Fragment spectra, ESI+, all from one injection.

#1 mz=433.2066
strong (>30%): 155.0701 433.2067 [precursor]
medium (5-30%): 83.0497 [C5H7O+] 111.0443 [C6H7O2+] 156.0735 173.0807 [C8H13O4+] 217.1069 [C10H17O5+] 389.1803 [C18H29O9+ loss of C2H4O]
weak (<5%): 83.0860 89.0602 101.0600 112.0478 113.0601 127.0754 [C7H11O2+] 129.0546 [C6H9O3+] 133.0857 137.0600 174.0841 199.0965 218.1102 261.1326 345.1536 390.1830
Tentatively 1,4,7,14,17,20-hexaoxacyclohexacosane-8,13,21,26-tetrone, O=C1CCCCC(=O)OCCOCCOC(=O)CCCCC(=O)OCCOCCO1 (C20H32O10, [M+H]+). Likely class: Carboxylic acids and derivatives. Elutes at 2.3 min.
Candidates for C20H32O10 [M+H]+, with the chance of each: 1,4,7,14,17,20-hexaoxacyclohexacosane-8,13,21,26-tetrone, O=C1CCCCC(=O)OCCOCCOC(=O)CCCCC(=O)OCCOCCO1 (67%); other (33%)

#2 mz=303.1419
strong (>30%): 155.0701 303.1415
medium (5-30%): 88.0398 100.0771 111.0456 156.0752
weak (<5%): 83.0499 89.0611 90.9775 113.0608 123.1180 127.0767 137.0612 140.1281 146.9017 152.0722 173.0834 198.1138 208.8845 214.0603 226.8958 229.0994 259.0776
Likely formula C12H24O7 ([M+Na]+, ion C12H24NaO7+). Another ion of the same compound would help confirm this. Elutes at 2.3 min.

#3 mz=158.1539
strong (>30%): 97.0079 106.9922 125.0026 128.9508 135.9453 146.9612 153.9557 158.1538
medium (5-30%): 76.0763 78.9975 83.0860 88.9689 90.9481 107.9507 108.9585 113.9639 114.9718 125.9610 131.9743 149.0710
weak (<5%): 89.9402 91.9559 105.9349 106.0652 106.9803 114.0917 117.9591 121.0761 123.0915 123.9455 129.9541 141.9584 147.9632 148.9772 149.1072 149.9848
Likely formula C9H19NO ([M+H]+, ion C9H20NO+). Much of the strong signal is not assigned to this ion. Elutes at 2.3 min.

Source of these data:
Source: Homo sapiens
MS platform: Q Exactive
Study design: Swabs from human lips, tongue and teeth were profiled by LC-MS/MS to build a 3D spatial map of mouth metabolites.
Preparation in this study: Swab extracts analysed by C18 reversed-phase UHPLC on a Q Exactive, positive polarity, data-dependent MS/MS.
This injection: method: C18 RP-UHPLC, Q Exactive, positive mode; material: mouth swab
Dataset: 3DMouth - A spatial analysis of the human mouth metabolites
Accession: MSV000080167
